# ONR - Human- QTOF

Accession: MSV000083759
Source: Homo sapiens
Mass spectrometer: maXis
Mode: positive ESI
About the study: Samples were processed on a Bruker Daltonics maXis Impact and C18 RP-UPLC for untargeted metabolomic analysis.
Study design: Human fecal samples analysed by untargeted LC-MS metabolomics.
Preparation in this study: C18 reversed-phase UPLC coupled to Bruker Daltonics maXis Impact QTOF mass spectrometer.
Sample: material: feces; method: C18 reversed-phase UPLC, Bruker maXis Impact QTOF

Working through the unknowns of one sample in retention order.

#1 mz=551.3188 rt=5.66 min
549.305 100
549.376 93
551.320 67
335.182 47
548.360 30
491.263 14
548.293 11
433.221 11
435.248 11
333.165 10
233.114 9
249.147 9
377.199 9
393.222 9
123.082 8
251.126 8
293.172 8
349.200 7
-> Ion formula probably C28H48NaO9+.

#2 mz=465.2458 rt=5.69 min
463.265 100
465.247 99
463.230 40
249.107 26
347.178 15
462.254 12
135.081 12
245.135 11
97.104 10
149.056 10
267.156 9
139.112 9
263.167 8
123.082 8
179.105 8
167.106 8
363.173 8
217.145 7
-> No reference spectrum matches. No formula scored well. By mass alone: 139.112 C9H15O+.

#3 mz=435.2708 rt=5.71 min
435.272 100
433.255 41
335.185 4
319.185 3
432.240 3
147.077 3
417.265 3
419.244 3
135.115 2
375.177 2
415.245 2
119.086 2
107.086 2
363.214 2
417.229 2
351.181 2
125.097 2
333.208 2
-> Ion formula probably C23H40NaO6+.

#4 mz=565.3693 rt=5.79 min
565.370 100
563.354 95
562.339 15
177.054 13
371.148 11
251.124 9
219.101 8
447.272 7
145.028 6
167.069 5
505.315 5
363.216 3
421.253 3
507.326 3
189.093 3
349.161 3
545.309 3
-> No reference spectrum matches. No formula scored well.

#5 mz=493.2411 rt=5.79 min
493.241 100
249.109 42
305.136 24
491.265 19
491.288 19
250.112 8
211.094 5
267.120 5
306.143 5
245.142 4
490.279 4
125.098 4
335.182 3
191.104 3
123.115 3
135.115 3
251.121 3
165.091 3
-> Likely formula C24H38O9 ([M+Na]+, ion C24H38NaO9+). This scan alone may not settle the call.
Annotated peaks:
493.241 C24H38NaO9+ precursor
335.182 C17H28NaO5+
306.143 C15H23NaO5+•
305.136 C15H22NaO5+
267.120 C12H20NaO5+
249.109 C12H18NaO4+
211.094 C9H16NaO4+
191.104 C10H16NaO2+
165.091 C10H13O2+

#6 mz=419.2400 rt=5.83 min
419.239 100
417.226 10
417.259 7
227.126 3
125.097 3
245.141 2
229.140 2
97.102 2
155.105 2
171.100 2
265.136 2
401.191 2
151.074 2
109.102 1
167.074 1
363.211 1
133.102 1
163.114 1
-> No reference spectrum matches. No formula scored well. By mass alone: 97.102 C7H13+.

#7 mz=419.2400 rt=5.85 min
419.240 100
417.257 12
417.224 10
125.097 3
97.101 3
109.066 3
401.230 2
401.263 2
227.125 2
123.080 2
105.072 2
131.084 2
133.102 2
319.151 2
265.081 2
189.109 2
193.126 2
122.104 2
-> Ion formula probably C22H36NaO6+.

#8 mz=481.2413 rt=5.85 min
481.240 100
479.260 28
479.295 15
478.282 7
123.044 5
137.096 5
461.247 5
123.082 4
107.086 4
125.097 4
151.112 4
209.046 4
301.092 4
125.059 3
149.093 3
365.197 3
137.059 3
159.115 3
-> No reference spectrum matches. No formula scored well. By mass alone: 151.112 C10H15O+, 137.096 C9H13O+, 123.044 C7H7O2+.

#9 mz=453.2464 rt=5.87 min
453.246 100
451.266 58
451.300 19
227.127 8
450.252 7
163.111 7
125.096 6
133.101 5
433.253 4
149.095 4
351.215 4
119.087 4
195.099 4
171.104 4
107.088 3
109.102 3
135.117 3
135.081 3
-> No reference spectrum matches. No formula scored well. By mass alone: 163.111 C11H15O+, 135.117 C10H15+, 133.101 C10H13+, 125.096 C8H13O+, 109.102 C8H13+.

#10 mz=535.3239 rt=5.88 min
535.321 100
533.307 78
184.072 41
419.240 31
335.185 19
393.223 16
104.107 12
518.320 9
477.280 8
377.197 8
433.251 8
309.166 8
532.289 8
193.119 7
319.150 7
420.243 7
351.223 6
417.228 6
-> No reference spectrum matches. No formula scored well. By mass alone: 104.107 C5H14NO+.

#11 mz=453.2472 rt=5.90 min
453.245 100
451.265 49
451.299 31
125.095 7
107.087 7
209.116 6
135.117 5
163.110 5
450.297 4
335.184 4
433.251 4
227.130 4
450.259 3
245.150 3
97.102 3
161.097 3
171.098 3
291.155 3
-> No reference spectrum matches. No formula scored well.

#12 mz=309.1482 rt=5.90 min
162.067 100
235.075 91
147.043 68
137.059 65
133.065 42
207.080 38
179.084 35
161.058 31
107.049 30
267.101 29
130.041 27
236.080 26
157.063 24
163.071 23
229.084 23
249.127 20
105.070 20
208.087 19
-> Ion formula probably C20H21O3+.
Annotated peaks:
267.101 C17H15O3+
249.127 C18H17O+
235.075 C16H11O2+
208.087 C15H12O+•
207.080 C15H11O+
179.084 C14H11+
162.067 C10H10O2+•
147.043 C9H7O2+
137.059 C8H9O2+
133.065 C9H9O+
130.041 C9H6O+•
107.049 C7H7O+
105.070 C8H9+

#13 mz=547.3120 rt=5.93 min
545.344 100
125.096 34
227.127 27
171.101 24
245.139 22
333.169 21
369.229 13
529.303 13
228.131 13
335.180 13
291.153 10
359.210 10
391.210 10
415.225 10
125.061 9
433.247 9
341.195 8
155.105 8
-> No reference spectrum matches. No formula scored well. Losses from the precursor: H2O to 529.303. By mass alone: 125.096 C8H13O+.

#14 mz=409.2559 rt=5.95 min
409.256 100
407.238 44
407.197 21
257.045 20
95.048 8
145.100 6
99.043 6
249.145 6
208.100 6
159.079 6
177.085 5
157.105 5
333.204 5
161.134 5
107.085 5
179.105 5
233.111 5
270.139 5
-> Ion formula probably C21H38NaO6+. This scan alone may not settle the call.

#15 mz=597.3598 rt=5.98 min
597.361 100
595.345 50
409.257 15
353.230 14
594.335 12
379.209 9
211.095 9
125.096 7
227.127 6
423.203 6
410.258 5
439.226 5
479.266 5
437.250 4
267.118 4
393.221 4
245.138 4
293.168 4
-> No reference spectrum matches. No formula scored well. By mass alone: 125.096 C8H13O+.

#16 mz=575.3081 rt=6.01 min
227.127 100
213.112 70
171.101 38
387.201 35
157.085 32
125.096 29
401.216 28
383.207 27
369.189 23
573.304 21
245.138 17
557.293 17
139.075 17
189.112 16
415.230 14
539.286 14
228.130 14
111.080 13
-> Ion formula probably C28H47O12+.
Annotated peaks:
557.293 C28H45O11+
539.286 C28H43O10+
415.230 C21H35O8+
401.216 C20H33O8+
387.201 C19H31O8+
383.207 C20H31O7+
369.189 C19H29O7+
245.138 C12H21O5+
227.127 C12H19O4+
213.112 C11H17O4+
189.112 C9H17O4+
171.101 C9H15O3+
157.085 C8H13O3+
139.075 C8H11O2+
125.096 C8H13O+
111.080 C7H11O+

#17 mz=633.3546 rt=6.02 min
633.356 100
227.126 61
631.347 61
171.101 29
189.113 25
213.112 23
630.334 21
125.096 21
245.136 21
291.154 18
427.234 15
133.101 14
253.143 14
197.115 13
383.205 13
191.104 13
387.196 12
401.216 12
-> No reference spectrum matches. No formula scored well. By mass alone: 133.101 C10H13+, 125.096 C8H13O+.

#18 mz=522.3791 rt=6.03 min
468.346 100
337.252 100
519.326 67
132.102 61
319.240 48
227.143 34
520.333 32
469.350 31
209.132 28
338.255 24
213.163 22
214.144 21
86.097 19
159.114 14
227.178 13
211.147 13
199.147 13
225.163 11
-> Leucocholic acid, CC(C)CC(NC(=O)CCC(C)C1CCC2C3C(O)CC4CC(O)CCC4(C)C3CC(O)C12C)C(=O)O or a close isomer (C30H51NO6, [M+H]+).

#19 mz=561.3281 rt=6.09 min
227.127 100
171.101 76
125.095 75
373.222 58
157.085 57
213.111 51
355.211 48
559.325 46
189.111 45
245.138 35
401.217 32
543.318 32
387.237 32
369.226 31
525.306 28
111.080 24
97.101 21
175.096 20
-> Ion formula probably C28H49O11+.
Annotated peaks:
543.318 C28H47O10+
525.306 C28H45O9+
401.217 C20H33O8+
387.237 C20H35O7+
373.222 C19H33O7+
369.226 C20H33O6+
355.211 C19H31O6+
245.138 C12H21O5+
227.127 C12H19O4+
213.111 C11H17O4+
189.111 C9H17O4+
175.096 C8H15O4+
171.101 C9H15O3+
157.085 C8H13O3+
125.095 C8H13O+
111.080 C7H11O+
97.101 C7H13+

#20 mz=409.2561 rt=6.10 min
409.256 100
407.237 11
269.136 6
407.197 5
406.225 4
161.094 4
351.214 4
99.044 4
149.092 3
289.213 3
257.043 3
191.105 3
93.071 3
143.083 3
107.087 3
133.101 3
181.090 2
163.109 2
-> Ion formula probably C21H38NaO6+. This scan alone may not settle the call.

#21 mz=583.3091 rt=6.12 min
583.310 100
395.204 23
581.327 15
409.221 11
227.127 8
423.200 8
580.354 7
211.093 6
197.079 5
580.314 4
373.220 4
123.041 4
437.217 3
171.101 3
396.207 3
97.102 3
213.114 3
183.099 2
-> Ion formula probably C28H48NaO11+. This scan alone may not settle the call.
Annotated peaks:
583.310 C28H48NaO11+ precursor
409.221 C22H33O7+
395.204 C19H32NaO7+
227.127 C12H19O4+
211.093 C9H16NaO4+
183.099 C8H16NaO3+
171.101 C9H15O3+
123.041 C5H8NaO2+
97.102 C7H13+

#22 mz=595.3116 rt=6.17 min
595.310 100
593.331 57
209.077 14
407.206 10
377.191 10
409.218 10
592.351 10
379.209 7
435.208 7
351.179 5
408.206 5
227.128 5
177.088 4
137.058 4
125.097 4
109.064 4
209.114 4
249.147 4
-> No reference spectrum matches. No formula scored well. By mass alone: 125.097 C8H13O+, 109.064 C7H9O+.

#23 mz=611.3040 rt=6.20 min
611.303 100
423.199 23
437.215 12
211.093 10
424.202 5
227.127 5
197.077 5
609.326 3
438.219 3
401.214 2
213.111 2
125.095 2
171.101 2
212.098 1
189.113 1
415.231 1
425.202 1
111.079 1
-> Ion formula probably C29H48NaO12+.
Annotated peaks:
611.303 C29H48NaO12+ precursor
423.199 C20H32NaO8+
401.214 C18H34NaO8+
227.127 C12H19O4+
213.111 C11H17O4+
211.093 C9H16NaO4+
197.077 C8H14NaO4+
171.101 C9H15O3+
125.095 C8H13O+

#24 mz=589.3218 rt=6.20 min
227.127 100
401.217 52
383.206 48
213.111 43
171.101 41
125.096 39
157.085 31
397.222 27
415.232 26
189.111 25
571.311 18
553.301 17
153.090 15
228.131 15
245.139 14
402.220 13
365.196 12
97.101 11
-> Ion formula probably C29H49O12+.
Annotated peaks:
571.311 C29H47O11+
553.301 C29H45O10+
415.232 C21H35O8+
401.217 C20H33O8+
397.222 C21H33O7+
383.206 C20H31O7+
365.196 C20H29O6+
245.139 C12H21O5+
227.127 C12H19O4+
213.111 C11H17O4+
189.111 C9H17O4+
171.101 C9H15O3+
157.085 C8H13O3+
153.090 C9H13O2+
125.096 C8H13O+
97.101 C7H13+

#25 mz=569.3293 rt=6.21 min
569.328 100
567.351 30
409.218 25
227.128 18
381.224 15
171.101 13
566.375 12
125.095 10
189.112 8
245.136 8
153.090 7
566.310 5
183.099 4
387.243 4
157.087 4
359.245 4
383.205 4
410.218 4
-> Likely formula C28H50O10 ([M+Na]+, ion C28H50NaO10+). This scan alone may not settle the call.
Annotated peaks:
569.328 C28H50NaO10+ precursor
409.218 C20H34NaO7+
383.205 C20H31O7+
381.224 C19H34NaO6+
245.136 C10H22NaO5+
189.112 C9H17O4+
183.099 C8H16NaO3+
171.101 C9H15O3+
153.090 C9H13O2+
125.095 C8H13O+
